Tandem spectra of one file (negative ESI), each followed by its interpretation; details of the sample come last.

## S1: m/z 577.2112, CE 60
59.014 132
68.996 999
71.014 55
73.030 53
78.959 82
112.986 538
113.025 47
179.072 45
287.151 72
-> Ion C23H36F3O13-, likely [M+CF3COO]- of C21H36O11; structure open. Likely class: Prenol lipids. This ion alone may not settle the call. Confidence 0.89. Retention 6.1 min.

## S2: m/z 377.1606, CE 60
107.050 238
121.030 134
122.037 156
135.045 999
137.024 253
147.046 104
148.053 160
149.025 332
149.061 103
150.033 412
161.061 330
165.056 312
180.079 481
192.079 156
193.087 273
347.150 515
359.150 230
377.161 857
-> Neutral losses: CH2O to 347.150. [M-H]- of C20H26O7; a weak lead is 4,7,9,9'-Tetrahydroxy-3,3'-dimethoxy-8-O-4'-neolignan, COc1cc(C(O)C(CO)Oc2ccc(CCCO)cc2OC)ccc1O or something close to it. Confidence 0.50. The spectrum may be mixed. Retention 5.7 min.
Structure candidates for C20H26O7 [M-H]-, most likely first: 4,7,9,9'-Tetrahydroxy-3,3'-dimethoxy-8-O-4'-neolignan, COc1cc(C(O)C(CO)Oc2ccc(CCCO)cc2OC)ccc1O (0.34) | not listed (0.66)

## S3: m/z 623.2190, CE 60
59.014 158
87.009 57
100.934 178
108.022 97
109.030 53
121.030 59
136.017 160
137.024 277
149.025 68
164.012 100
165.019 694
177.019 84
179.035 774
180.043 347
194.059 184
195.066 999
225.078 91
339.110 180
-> Low-mass fragments fit 109.030 C6H5O2-, 87.009 C3H3O3-, 59.014 C2H3O2-. Formula candidates: C26H39O17-, score 0.78; C30H41O10P2-, score 0.13. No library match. Retention 5.9 min.

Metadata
Organism: Quercus ilex
Mass spectrometer: Thermo Q Exactive Orbitrap
Preparation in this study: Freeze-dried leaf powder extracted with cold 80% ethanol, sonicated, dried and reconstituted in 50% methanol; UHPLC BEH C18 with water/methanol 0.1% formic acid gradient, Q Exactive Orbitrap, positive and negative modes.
Material: leaf
Time: day 12
Method: negative mode
Treatment: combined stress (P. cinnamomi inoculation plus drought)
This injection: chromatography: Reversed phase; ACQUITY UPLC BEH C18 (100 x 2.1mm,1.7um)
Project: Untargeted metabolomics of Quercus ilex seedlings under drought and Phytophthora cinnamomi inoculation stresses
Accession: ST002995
